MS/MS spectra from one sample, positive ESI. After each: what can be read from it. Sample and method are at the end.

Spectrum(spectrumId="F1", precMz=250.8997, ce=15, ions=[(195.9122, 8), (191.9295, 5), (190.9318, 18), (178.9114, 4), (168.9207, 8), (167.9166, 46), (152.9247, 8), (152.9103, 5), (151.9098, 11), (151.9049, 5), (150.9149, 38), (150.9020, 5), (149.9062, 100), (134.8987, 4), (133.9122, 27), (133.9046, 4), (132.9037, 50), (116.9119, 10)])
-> Likely inorganic or metal-containing ion. Confidence 0.80. tR 837 s.

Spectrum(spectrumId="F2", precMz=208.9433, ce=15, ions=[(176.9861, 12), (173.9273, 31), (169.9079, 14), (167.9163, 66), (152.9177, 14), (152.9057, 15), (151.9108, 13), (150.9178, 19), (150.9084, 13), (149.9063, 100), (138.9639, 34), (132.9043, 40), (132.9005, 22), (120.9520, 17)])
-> Likely inorganic or metal-containing ion. Confidence 0.80. tR 842 s.

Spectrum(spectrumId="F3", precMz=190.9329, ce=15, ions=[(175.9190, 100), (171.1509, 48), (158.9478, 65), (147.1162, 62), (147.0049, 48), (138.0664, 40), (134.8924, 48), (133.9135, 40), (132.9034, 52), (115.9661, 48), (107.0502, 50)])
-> Likely inorganic or metal-containing ion. A better scan would help confirm this. Confidence 0.78. tR 850 s.

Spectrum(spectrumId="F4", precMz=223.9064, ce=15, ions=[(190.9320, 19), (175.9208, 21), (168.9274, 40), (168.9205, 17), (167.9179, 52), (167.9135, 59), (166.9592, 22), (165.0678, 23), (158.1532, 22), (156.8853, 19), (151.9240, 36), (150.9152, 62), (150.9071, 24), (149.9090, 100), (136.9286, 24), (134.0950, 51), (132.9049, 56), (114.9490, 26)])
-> Likely inorganic or metal-containing ion. A better scan would help confirm this. Confidence 0.78. tR 853 s.

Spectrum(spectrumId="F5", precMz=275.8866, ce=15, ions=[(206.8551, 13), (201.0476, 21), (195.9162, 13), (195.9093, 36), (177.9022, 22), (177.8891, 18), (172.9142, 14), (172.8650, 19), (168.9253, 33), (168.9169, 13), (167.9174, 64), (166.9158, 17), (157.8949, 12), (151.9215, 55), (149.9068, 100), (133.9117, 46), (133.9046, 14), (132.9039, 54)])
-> Best ion formula, uncertain: C4H4BrN3NaOS2+. Some main peaks are unassigned, so the spectrum may be mixed. tR 857 s.

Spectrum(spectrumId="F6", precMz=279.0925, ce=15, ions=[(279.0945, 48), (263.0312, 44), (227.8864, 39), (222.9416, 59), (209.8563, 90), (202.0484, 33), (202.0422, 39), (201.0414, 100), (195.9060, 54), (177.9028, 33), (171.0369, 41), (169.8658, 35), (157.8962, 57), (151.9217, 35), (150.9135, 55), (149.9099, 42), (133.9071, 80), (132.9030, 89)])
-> Best ion formula, uncertain: C18H16OP+. A better scan would help confirm this. Some main peaks are unassigned, so the spectrum may be mixed. tR 858 s.

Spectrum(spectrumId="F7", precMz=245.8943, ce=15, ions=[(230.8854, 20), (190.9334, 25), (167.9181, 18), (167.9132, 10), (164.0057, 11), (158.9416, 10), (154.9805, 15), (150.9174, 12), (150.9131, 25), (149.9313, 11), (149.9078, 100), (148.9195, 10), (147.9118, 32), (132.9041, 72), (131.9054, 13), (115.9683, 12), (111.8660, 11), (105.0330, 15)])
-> Likely inorganic or metal-containing ion. Confidence 0.80. tR 865 s.

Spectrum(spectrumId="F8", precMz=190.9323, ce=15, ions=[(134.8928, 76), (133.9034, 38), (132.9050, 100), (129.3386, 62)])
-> Likely inorganic or metal-containing ion. Confidence 0.80. tR 870 s.

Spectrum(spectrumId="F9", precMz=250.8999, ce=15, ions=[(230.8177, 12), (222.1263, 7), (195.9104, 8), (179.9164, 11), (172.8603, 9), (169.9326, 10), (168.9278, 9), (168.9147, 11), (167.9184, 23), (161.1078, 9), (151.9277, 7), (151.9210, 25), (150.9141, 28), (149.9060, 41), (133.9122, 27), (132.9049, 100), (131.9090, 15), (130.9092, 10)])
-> Likely inorganic or metal-containing ion. A better scan would help confirm this. Confidence 0.78. tR 873 s.

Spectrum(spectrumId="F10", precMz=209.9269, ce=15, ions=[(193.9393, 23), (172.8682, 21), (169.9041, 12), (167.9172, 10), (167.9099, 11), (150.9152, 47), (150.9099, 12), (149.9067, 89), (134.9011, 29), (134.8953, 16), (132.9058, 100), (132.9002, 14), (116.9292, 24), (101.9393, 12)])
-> Likely inorganic or metal-containing ion. A better scan would help confirm this. Confidence 0.75. The spectrum may be mixed. tR 885 s.

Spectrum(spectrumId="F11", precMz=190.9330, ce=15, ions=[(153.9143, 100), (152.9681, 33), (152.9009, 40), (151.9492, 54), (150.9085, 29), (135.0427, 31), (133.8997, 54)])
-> Likely inorganic or metal-containing ion. A better scan would help confirm this. Confidence 0.78. tR 889 s.

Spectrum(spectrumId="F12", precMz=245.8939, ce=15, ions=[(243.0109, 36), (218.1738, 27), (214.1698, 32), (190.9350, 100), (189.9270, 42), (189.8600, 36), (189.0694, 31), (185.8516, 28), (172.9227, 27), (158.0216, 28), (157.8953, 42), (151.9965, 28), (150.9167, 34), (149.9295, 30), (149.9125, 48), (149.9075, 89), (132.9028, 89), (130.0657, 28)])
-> Likely inorganic or metal-containing ion. A better scan would help confirm this. Confidence 0.78. tR 900 s.

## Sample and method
MS platform: Waters SYNAPT G2-S
